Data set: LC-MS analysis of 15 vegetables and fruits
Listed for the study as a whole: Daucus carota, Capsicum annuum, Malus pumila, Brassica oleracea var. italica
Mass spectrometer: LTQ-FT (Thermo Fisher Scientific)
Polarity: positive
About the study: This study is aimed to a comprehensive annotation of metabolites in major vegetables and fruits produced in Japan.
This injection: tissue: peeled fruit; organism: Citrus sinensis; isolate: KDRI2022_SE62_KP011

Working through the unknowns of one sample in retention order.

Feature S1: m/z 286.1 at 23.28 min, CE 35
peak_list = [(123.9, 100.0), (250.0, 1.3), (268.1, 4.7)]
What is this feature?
Tentative composition C12H16NO7+. This spectrum alone may not be enough to confirm it.

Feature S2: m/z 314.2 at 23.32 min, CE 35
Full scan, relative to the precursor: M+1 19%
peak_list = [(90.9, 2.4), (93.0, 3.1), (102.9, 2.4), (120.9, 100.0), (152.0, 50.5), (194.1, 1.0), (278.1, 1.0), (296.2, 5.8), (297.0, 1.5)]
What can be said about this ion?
Tentative composition C15H24NO6+. This spectrum alone may not be enough to confirm it.

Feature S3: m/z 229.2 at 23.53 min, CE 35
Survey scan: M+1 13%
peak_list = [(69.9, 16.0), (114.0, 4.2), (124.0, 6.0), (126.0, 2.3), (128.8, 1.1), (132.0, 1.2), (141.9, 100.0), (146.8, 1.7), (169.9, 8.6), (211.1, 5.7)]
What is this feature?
Tentative composition C11H21N2O3+. This spectrum alone may not be enough to confirm it.
